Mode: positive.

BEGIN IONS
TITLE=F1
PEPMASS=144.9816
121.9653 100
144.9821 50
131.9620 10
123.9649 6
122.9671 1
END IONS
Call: Likely inorganic or metal-containing ion. (p = 0.80). RT 815 s.

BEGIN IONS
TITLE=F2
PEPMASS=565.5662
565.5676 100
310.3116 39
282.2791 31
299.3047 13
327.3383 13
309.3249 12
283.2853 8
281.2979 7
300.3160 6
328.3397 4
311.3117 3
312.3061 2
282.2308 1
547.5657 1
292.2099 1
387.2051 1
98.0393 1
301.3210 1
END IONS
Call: Likely N-[2-(hexadecanoylamino)ethyl]octadecanamide, CCCCCCCCCCCCCCCCCC(=O)NCCNC(=O)CCCCCCCCCCCCCCC or a close isomer (C36H72N2O2, [M+H]+). (p = 0.72). RT 788 s.
Peak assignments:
  282.2791: C18H36NO+
  299.3047: C18H39N2O+
  309.3249: C20H41N2+
  310.3116: C20H40NO+
  327.3383: C20H43N2O+
  565.5676: precursor
Chance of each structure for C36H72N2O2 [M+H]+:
  N-[2-(hexadecanoylamino)ethyl]octadecanamide, CCCCCCCCCCCCCCCCCC(=O)NCCNC(=O)CCCCCCCCCCCCCCC: 0.72
  not listed: 0.28

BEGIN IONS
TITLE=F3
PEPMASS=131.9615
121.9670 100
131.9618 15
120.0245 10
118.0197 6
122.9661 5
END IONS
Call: Likely inorganic or metal-containing ion. This scan alone may not settle the call. (p = 0.76). RT 833 s.

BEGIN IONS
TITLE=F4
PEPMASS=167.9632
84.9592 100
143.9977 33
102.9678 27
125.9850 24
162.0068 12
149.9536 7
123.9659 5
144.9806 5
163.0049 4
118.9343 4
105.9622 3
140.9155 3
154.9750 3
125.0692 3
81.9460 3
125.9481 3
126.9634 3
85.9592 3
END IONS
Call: Likely inorganic or metal-containing ion. (p = 0.80). RT 882 s.

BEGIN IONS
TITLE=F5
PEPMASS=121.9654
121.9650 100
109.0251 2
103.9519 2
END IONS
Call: Likely inorganic or metal-containing ion. This scan alone may not settle the call. (p = 0.75). RT 790 s.

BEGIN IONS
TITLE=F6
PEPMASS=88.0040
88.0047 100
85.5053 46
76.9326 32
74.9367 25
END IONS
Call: Likely inorganic or metal-containing ion. (p = 0.80). RT 880 s.

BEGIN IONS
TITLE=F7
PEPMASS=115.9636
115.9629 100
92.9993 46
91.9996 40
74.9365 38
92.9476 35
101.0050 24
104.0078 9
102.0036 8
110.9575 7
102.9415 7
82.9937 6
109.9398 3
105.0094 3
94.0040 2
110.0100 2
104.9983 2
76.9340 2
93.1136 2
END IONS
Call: Likely inorganic or metal-containing ion. This scan alone may not settle the call. (p = 0.78). RT 880 s.

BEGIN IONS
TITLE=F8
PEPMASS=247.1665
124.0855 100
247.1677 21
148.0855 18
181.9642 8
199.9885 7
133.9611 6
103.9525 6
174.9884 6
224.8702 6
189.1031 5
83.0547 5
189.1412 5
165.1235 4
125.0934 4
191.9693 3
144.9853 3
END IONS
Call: Ion formula C12H19N6+; adduct and structure open. This scan alone may not settle the call. (p = 0.90). RT 878 s.
Peak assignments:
  124.0855: C6H10N3+ (C6H9N3 lost)
  148.0855: C8H10N3+ (C4H9N3 lost)
  247.1677: precursor

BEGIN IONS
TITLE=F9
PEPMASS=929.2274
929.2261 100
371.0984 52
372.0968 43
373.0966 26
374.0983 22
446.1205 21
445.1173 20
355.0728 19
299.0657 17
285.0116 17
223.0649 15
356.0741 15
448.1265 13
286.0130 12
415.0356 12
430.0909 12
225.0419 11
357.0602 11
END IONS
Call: Likely siloxane background ion. This scan alone may not settle the call. (p = 0.93). RT 847 s.

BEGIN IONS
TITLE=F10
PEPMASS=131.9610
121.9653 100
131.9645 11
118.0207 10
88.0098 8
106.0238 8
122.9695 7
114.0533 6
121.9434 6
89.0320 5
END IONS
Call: Likely inorganic or metal-containing ion. This scan alone may not settle the call. (p = 0.75). RT 780 s.

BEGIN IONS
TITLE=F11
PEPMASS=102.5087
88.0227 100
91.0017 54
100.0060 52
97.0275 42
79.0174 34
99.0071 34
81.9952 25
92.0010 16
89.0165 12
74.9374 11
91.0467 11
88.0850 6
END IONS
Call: Unknown. RT 882 s.

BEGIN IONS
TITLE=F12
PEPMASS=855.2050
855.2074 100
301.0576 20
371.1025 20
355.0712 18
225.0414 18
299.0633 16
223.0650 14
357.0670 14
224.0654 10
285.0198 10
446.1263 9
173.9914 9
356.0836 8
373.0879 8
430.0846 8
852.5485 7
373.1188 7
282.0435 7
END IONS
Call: Ion formula probably C42H40NaO18+. This scan alone may not settle the call. (p = 0.76). RT 804 s.

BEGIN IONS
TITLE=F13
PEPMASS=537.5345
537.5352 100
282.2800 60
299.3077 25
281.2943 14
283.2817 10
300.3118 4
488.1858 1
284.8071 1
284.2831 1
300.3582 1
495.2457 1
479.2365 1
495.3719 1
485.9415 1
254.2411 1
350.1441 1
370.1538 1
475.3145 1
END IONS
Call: Likely formula C34H68N2O2 ([M+H]+, ion C34H69N2O2+). This scan alone may not settle the call. (p = 0.93). RT 857 s.
Peak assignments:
  281.2943: C18H37N2+
  282.2800: C18H36NO+
  537.5352: precursor
Chance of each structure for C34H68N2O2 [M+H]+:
  N-[2-(hexadecanoylamino)ethyl]hexadecanamide, CCCCCCCCCCCCCCCC(=O)NCCNC(=O)CCCCCCCCCCCCCCC: 0.45
  not listed: 0.55

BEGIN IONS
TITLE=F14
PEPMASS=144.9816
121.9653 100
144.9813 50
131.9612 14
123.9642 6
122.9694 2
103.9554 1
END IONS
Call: Likely inorganic or metal-containing ion. (p = 0.80). RT 874 s.

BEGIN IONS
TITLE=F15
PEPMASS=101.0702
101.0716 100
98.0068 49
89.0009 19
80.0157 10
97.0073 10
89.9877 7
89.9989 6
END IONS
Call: Ion formula probably C4H9N2O+. This scan alone may not settle the call. RT 878 s.

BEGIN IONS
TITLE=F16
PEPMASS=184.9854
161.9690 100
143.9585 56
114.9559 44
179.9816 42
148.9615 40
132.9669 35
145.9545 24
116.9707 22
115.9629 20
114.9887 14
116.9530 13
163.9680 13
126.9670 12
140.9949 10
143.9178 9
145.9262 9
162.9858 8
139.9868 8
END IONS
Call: Likely inorganic or metal-containing ion. This scan alone may not settle the call. (p = 0.78). RT 881 s.

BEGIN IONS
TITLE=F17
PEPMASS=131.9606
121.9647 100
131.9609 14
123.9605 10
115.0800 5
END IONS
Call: Likely inorganic or metal-containing ion. This scan alone may not settle the call. (p = 0.74). RT 868 s.

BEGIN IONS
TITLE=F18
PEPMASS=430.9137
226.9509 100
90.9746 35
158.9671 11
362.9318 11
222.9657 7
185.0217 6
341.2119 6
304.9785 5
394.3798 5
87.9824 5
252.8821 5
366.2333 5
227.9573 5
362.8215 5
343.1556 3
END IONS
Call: Likely inorganic or metal-containing ion. (p = 0.80). RT 874 s.

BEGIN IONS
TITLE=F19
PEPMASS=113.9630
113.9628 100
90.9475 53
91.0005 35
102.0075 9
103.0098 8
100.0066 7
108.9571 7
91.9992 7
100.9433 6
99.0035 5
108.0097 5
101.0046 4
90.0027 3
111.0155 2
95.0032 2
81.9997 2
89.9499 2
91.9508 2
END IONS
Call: Likely iron adduct ion: FeC2H4NO+. This scan alone may not settle the call. (p = 0.94). RT 883 s.

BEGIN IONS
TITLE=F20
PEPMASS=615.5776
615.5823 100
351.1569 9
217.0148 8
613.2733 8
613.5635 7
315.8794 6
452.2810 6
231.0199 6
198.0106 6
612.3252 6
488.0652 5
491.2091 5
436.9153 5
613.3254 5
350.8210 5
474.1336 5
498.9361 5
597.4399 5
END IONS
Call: Ion formula C38H76N2NaO2+; adduct and structure open. This ion alone may not settle the call. RT 783 s.

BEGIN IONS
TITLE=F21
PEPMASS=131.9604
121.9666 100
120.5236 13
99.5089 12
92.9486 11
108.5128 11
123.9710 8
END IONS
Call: Likely inorganic or metal-containing ion. This scan alone may not settle the call. (p = 0.72). RT 775 s.

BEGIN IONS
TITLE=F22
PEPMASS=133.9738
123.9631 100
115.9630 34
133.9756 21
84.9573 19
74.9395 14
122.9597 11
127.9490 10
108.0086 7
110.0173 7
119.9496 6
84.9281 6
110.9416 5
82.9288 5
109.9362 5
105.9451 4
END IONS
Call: Likely inorganic or metal-containing ion. (p = 0.80). RT 882 s.

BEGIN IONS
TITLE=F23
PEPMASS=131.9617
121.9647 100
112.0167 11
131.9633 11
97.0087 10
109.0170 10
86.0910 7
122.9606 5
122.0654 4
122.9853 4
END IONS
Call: Likely inorganic or metal-containing ion. This scan alone may not settle the call. (p = 0.66). RT 803 s.

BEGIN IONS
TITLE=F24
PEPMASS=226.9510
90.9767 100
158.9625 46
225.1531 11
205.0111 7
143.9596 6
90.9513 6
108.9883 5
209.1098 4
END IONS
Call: Likely inorganic or metal-containing ion. (p = 0.80). RT 874 s.

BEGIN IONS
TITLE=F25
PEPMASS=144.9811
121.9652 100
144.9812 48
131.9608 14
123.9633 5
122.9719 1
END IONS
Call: Likely inorganic or metal-containing ion. (p = 0.80). RT 840 s.

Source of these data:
Source: Citrus medica
Instrument: maXis 4G
Study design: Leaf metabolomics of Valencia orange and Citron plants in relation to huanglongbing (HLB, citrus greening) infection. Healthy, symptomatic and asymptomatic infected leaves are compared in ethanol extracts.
Material: leaf
Extract: ethanol
Strain: Citron
Dataset: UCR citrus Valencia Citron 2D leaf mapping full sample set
